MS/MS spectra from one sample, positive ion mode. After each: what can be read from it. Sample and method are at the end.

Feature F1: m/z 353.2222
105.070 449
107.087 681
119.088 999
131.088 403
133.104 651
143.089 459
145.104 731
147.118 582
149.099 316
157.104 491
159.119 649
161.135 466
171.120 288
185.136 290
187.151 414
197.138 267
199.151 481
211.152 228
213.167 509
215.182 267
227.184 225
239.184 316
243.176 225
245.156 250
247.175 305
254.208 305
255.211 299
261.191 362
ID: Best ion formula, uncertain: C22H29N2O2+. Much of the strong signal is not assigned to this ion. Elutes at 435 s.

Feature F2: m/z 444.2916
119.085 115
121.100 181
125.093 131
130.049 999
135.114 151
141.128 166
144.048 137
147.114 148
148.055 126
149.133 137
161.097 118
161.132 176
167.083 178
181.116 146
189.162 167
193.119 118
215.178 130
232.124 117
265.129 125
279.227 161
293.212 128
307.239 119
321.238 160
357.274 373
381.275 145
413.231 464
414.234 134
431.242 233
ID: Low-mass fragments fit 161.132 C12H17+, 149.133 C11H17+. Elutes at 443 s.

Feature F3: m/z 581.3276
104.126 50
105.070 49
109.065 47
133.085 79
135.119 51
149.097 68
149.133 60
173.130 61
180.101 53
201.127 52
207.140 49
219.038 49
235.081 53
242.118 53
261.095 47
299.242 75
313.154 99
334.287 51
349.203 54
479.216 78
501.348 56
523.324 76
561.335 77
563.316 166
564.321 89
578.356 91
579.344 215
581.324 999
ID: Losses from the precursor: H2O to 563.316. Low-mass fragments fit 149.133 C11H17+, 149.097 C10H13O+, 105.070 C8H9+. Elutes at 450 s.

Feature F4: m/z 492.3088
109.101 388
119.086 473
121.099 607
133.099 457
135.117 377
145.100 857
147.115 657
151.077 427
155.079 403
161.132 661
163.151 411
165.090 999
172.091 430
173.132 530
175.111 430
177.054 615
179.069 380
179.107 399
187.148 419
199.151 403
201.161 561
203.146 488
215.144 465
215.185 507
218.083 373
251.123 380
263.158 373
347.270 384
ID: Best ion formula, uncertain: C31H42NO4+. Another ion of the same compound would help confirm this. Confidence 0.64. Elutes at 455 s.
Assigned peaks: 109.101: C8H13+; 119.086: C9H11+; 135.117: C10H15+; 145.100: C11H13+; 147.115: C11H15+; 161.132: C12H17+; 165.090: C10H13O2+; 173.132: C13H17+; 175.111: C12H15O+; 177.054: C10H9O3+; 179.069: C10H11O3+; 179.107: C11H15O2+; 187.148: C14H19+; 215.144: C15H19O+; 347.270: C26H35+

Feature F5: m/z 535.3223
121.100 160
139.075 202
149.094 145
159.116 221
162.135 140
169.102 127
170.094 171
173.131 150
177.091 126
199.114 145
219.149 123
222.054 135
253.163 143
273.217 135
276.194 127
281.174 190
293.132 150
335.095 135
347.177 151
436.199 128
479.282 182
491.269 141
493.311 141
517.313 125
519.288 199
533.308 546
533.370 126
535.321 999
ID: Losses from the precursor: H2O to 517.313, C2H2O to 493.311. Elutes at 471 s.

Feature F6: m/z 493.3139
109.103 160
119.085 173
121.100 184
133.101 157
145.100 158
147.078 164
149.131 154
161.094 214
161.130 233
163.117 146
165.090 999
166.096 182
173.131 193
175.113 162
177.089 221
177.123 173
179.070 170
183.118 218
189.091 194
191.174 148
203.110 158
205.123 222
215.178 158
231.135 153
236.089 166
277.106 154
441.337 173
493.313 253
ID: Low-mass fragments fit 133.101 C10H13+. Tentative formulas, best first: C26H46NaO7+ (87% of fragment height). Elutes at 495 s.

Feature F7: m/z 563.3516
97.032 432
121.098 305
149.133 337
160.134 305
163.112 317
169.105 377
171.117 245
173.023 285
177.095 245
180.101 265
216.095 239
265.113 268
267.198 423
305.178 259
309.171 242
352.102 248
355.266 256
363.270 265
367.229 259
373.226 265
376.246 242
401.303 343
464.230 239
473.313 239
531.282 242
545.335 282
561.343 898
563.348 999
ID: Low-mass fragments fit 171.117 C13H15+, 163.112 C11H15O+, 160.134 C8H18NO2+, 149.133 C11H17+. Elutes at 496 s.

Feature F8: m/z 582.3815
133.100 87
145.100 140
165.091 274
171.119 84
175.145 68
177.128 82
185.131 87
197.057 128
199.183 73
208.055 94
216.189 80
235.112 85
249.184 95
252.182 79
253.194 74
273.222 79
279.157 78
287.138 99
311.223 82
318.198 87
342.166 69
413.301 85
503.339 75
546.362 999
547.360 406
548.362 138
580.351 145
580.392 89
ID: Losses from the precursor: 2 H2O to 546.362. Elutes at 496 s.

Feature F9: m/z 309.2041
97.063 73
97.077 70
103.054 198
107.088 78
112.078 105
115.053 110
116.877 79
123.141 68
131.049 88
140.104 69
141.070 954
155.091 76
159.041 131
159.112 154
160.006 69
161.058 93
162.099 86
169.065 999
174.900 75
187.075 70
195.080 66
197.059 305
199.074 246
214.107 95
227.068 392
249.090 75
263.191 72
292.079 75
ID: Low-mass fragments fit 103.054 C8H7+. Elutes at 504 s.

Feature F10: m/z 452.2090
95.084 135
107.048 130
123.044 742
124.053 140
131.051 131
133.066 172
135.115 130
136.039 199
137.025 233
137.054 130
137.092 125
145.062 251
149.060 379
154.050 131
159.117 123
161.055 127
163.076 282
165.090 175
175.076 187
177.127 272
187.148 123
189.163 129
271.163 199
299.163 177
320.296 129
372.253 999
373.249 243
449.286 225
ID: Losses from the precursor: SO3 to 372.253. Low-mass fragments fit 159.117 C12H15+. Elutes at 509 s.

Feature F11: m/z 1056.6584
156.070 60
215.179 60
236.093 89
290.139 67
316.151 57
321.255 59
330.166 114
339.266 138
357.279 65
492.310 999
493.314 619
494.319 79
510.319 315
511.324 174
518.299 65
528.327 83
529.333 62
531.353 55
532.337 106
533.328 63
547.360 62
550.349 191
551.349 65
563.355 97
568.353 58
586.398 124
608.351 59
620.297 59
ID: Best ion formula, uncertain: C62H91N2O12+. The selected precursor is its M+1 isotope peak. Confidence 0.88. Elutes at 515 s.

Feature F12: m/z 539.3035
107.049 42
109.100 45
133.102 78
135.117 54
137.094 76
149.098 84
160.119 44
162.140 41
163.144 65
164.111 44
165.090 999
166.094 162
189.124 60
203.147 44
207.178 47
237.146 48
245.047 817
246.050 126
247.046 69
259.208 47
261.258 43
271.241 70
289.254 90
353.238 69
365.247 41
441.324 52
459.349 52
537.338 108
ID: Low-mass fragments fit 135.117 C10H15+, 133.102 C10H13+. Elutes at 516 s.

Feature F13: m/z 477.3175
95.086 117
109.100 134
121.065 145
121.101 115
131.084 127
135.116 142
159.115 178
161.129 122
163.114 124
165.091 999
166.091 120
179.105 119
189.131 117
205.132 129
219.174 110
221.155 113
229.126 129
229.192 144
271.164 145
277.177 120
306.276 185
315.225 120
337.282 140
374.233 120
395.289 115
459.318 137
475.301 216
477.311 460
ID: Low-mass fragments fit 121.101 C9H13+, 95.086 C7H11+. Elutes at 524 s.

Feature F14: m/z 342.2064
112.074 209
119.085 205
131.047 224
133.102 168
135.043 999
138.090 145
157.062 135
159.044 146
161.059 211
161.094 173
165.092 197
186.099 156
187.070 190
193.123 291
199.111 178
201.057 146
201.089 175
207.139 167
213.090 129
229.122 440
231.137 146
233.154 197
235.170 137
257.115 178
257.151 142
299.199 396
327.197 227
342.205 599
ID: Best ion formula, uncertain: C21H28NO3+. Confidence 0.77. Elutes at 569 s.
Assigned peaks: 112.074: C6H10NO+; 119.085: C9H11+; 133.102: C10H13+; 135.043: C8H7O2+; 138.090: C8H12NO+; 159.044: C10H7O2+; 161.059: C10H9O2+; 165.092: C10H13O2+; 193.123: C12H17O2+; 199.111: C14H15O+; 201.089: C13H13O2+; 213.090: C14H13O2+; 229.122: C15H17O2+; 231.137: C15H19O2+; 233.154: C15H21O2+; 235.170: C15H23O2+; 257.115: C16H17O3+; 257.151: C17H21O2+; 299.199: C20H27O2+; 342.205: C21H28NO3+ (precursor)

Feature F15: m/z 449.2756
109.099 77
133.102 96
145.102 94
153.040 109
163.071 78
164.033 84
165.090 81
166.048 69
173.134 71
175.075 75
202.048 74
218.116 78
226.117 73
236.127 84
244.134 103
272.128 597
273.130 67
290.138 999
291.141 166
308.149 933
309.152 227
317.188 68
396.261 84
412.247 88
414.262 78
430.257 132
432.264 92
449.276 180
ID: Low-mass fragments fit 145.102 C11H13+. Tentative formulas, best first: C23H37N4O5+ (84% of fragment height). Elutes at 569 s.

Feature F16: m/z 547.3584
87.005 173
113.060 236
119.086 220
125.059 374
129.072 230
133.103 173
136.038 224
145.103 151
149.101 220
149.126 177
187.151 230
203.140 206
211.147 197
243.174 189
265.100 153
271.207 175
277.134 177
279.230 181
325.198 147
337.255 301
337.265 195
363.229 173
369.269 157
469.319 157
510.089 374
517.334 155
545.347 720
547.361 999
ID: Low-mass fragments fit 119.086 C9H11+. Elutes at 571 s.

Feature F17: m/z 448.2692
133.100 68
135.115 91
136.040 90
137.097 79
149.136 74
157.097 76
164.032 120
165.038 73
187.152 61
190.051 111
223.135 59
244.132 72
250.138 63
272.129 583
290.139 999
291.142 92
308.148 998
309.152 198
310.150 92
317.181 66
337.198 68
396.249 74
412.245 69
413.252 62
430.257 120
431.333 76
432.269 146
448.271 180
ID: Best ion formula, uncertain: C25H38NO6+. Confidence 0.53. Elutes at 575 s.
Assigned peaks: 133.100: C10H13+; 135.115: C10H15+; 136.040: C7H6NO2+; 137.097: C9H13O+; 165.038: C5H9O6+; 190.051: C10H8NO3+; 244.132: C15H18NO2+; 272.129: C16H18NO3+; 290.139: C16H20NO4+; 308.148: C16H22NO5+; 337.198: C19H29O5+; 412.245: C25H34NO4+; 430.257: C25H36NO5+; 448.271: C25H38NO6+ (precursor)

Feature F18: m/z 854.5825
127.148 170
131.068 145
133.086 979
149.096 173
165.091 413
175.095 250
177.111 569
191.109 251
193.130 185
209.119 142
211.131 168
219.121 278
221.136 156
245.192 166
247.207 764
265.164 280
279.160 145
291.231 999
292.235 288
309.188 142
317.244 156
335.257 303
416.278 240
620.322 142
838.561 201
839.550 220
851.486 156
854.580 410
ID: Best ion formula, uncertain: C43H84NO15+. Confidence 0.74. Elutes at 595 s.
Assigned peaks: 127.148: C9H19+; 133.086: C6H13O3+; 149.096: C10H13O+; 165.091: C10H13O2+; 175.095: C8H15O4+; 177.111: C8H17O4+; 211.131: C12H19O3+; 219.121: C10H19O5+; 221.136: C10H21O5+; 247.207: C17H27O+; 265.164: C12H25O6+; 279.160: C16H23O4+; 291.231: C19H31O2+; 309.188: C14H29O7+; 317.244: C21H33O2+; 335.257: C21H35O3+; 416.278: C25H38NO4+; 854.580: C43H84NO15+ (precursor)

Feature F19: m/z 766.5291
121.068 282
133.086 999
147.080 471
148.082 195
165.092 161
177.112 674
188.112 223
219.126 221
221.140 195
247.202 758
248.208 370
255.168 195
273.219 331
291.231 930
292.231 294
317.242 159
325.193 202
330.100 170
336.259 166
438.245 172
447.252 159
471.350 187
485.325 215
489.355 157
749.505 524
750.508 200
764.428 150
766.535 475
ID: Best ion formula, uncertain: C39H76NO13+. Confidence 0.62. Elutes at 597 s.
Assigned peaks: 133.086: C6H13O3+; 147.080: C10H11O+; 165.092: C10H13O2+; 177.112: C8H17O4+; 273.219: C19H29O+; 291.231: C19H31O2+; 325.193: C25H25+; 330.100: C10H20NO11+; 749.505: C39H73O13+; 766.535: C39H76NO13+ (precursor)

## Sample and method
The study covers: Homo sapiens, Rattus norvegicus
Instrument: maXis
Preparation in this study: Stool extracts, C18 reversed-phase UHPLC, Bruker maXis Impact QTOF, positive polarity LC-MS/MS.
Material: stool
Method: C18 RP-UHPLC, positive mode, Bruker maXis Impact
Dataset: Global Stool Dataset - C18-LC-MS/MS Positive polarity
Tags: Stool
MassIVE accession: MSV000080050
